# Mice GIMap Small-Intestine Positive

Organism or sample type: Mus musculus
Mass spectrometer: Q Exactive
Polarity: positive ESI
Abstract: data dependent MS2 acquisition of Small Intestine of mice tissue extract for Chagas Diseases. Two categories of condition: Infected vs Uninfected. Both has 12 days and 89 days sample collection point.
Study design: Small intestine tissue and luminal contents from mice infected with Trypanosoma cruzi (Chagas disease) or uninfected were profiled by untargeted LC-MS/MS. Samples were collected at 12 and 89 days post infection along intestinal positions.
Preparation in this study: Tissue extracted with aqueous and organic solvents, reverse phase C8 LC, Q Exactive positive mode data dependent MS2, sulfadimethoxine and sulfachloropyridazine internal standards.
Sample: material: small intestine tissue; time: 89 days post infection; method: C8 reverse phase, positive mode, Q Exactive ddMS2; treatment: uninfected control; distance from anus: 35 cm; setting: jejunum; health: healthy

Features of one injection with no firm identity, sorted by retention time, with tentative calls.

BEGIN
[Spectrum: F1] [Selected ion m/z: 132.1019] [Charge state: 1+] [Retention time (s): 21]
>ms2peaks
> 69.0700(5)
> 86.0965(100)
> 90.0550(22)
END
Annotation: Tentatively Leucine, CC(C)CC(N)C(=O)O or a related isomer (C6H13NO2, [M+H]+). Likely class: Carboxylic acids and derivatives. Estimated probability 0.55.
Chance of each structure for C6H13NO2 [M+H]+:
- Leucine, CC(C)CC(N)C(=O)O: 0.55
- Isoleucine, CCC(C)C(N)C(=O)O: 0.06
- something else: 0.39
Annotated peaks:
- m/z 69.0700 C5H9+ (CH5NO2 lost)
- m/z 86.0965 C5H12N+ (CH2O2 lost)
- m/z 90.0550 C3H8NO2+ (C3H6 lost)

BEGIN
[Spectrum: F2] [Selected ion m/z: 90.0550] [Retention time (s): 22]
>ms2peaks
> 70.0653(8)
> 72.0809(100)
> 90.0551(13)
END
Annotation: Ion formula C3H8NO2+; adduct and structure open. Much of the strong signal is not assigned to this ion.

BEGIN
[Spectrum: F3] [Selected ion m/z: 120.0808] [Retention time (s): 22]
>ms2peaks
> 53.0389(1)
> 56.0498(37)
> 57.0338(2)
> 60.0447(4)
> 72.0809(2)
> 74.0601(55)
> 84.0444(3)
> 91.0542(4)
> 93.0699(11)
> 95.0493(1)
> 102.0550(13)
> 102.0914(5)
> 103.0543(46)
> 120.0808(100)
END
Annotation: Ion formula C8H10N+; adduct and structure open. Estimated probability 1.00.
Annotated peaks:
- m/z 56.0498 C3H6N+ (C5H4 lost)
- m/z 91.0542 C7H7+ (CH3N lost)
- m/z 93.0699 C7H9+ (HCN lost)
- m/z 103.0543 C8H7+ (NH3 lost)
- m/z 120.0808 C8H10N+ precursor

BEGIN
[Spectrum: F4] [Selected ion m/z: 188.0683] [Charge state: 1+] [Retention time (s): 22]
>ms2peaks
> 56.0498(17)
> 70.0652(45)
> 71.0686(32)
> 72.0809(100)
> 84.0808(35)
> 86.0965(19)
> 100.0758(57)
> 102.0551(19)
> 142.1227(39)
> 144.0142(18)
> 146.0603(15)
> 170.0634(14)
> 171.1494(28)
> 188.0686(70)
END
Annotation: Best ion formula, uncertain: C9H11NNaO2+. Another ion of the same compound would help confirm this.

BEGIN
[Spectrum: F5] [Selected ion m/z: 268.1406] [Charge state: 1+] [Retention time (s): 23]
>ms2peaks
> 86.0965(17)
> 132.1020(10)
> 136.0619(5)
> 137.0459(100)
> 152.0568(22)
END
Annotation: Ion C11H18N5O3+, likely [M+H]+ of C11H17N5O3; structure open. Estimated probability 0.90.
Annotated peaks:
- m/z 86.0965 C5H12N+ (C6H6N4O3 lost)
- m/z 132.1020 C6H14NO2+ (C5H4N4O lost)
- m/z 136.0619 C5H6N5+ (C6H12O3 lost)
- m/z 137.0459 C5H5N4O+ (C6H13NO2 lost)
- m/z 152.0568 C5H6N5O+ (C6H12O2 lost)

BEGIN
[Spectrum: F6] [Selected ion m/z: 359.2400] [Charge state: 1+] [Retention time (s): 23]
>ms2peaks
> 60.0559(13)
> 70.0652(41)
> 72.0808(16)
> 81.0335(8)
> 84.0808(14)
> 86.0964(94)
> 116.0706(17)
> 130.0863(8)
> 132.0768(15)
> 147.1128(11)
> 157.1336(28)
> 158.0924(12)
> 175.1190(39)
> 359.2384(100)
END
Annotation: Tentatively alanylisoleucylarginine, CCC(C)C(NC(=O)C(C)N)C(=O)NC(CCCN=C(N)N)C(=O)O or a related isomer (C15H30N6O4, [M+H]+). Estimated probability 0.52.
Chance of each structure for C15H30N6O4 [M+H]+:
- alanylleucylarginine, CC(C)CC(NC(=O)C(C)N)C(=O)NC(CCCN=C(N)N)C(=O)O: 0.07
- alanylisoleucylarginine, CCC(C)C(NC(=O)C(C)N)C(=O)NC(CCCN=C(N)N)C(=O)O: 0.04
- something else: 0.89
Annotated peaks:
- m/z 70.0652 C4H8N+
- m/z 72.0808 C4H10N+
- m/z 81.0335 C5H5O+
- m/z 84.0808 C5H10N+
- m/z 86.0964 C5H12N+
- m/z 116.0706 C5H10NO2+
- m/z 130.0863 C6H12NO2+
- m/z 132.0768 C4H10N3O2+
- m/z 147.1128 C6H15N2O2+
- m/z 157.1336 C8H17N2O+
- m/z 158.0924 C6H12N3O2+
- m/z 175.1190 C6H15N4O2+ (C9H16N2O2 lost)
- m/z 359.2384 C15H31N6O4+ precursor

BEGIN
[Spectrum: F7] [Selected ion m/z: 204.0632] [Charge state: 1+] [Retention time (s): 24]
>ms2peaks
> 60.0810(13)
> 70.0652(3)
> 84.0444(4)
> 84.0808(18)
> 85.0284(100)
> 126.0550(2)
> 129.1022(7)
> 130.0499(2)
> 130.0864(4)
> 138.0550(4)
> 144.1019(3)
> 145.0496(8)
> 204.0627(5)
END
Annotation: Ion C9H11NNaO3+, likely [M+Na]+ of C9H11NO3; structure open. Another ion of the same compound would help confirm this. Estimated probability 0.86.
Annotated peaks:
- m/z 84.0808 C5H10N+ (C4HNaO3 lost)
- m/z 85.0284 C4H5O2+ (C5H6NNaO lost)
- m/z 204.0627 C9H11NNaO3+ precursor

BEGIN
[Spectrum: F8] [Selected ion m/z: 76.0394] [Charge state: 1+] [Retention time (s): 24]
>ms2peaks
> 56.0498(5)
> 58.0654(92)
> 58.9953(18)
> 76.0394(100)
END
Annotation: Ion formula C2H6NO2+; adduct and structure open.

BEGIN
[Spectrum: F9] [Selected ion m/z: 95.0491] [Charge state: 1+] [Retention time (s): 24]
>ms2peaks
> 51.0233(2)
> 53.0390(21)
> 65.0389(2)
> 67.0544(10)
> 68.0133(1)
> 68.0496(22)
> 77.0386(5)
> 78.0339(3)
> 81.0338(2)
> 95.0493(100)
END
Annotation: Ion formula C6H7O+; adduct and structure open. Estimated probability 1.00.
Annotated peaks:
- m/z 51.0233 C4H3+ (C2H4O lost)
- m/z 53.0390 C4H5+ (C2H2O lost)
- m/z 65.0389 C5H5+ (CH2O lost)
- m/z 67.0544 C5H7+ (CO lost)
- m/z 77.0386 C6H5+ (H2O lost)
- m/z 81.0338 C5H5O+ (CH2 lost)
- m/z 95.0493 C6H7O+ precursor

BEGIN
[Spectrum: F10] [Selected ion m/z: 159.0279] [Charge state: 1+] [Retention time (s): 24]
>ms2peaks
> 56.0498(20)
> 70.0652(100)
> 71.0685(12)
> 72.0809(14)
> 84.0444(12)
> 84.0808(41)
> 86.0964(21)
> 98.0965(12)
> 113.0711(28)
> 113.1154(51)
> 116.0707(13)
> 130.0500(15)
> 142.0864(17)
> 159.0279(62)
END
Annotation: Ion formula C5H4N4NaO+; adduct and structure open. May be an in-source fragment. Much of the strong signal is not assigned to this ion.

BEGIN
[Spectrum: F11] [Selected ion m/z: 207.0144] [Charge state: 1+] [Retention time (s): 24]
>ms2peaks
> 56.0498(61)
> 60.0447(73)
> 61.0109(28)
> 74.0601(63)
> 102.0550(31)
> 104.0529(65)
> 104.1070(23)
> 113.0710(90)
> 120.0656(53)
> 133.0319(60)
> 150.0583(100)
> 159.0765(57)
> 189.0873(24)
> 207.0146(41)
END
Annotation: Best ion formula, uncertain: C5H9KN2NaO3+. Another ion of the same compound would help confirm this.

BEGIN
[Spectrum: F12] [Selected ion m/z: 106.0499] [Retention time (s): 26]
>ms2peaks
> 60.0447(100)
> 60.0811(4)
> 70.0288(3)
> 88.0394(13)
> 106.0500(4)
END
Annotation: [M+H]+ of C3H7NO3, probably SERINE, NC(CO)C(=O)O. Estimated probability 0.81.
Chance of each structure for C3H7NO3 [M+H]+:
- SERINE, NC(CO)C(=O)O: 0.81
- something else: 0.19
Annotated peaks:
- m/z 60.0447 C2H6NO+ (CH2O2 lost)
- m/z 88.0394 C3H6NO2+ (H2O lost)
- m/z 106.0500 C3H8NO3+ precursor

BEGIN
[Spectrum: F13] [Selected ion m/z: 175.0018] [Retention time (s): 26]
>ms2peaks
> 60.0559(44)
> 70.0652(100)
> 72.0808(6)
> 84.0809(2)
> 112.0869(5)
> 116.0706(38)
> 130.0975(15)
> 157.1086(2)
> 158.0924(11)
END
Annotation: Best ion formula, uncertain: C5H4KN4O+. Another ion of the same compound would help confirm this. Much of the strong signal is not assigned to this ion.

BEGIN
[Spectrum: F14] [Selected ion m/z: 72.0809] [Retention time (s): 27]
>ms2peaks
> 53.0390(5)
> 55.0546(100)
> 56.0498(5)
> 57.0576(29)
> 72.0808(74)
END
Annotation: Ion formula C4H10N+; adduct and structure open. May be an in-source fragment. Estimated probability 1.00.
Annotated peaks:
- m/z 55.0546 C4H7+ (NH3 lost)
- m/z 56.0498 C3H6N+ (CH4 lost)
- m/z 72.0808 C4H10N+ precursor

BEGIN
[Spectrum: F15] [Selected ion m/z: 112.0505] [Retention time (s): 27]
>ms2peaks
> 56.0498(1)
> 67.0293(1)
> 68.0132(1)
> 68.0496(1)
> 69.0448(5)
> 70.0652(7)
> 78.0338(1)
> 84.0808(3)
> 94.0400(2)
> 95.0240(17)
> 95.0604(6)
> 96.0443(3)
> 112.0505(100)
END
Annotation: [M+H]+ of C4H5N3O; best candidate, uncertain: Cytosine, N=c1ccnc(O)[nH]1. Likely class: Diazines. Estimated probability 0.64.
Chance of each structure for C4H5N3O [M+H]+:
- Cytosine, N=c1ccnc(O)[nH]1: 0.64
- something else: 0.36
Annotated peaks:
- m/z 56.0498 C3H6N+ (CN2O lost)
- m/z 69.0448 C3H5N2+ (HNCO lost)
- m/z 94.0400 C4H4N3+ (H2O lost)
- m/z 95.0240 C4H3N2O+ (NH3 lost)
- m/z 112.0505 C4H6N3O+ precursor
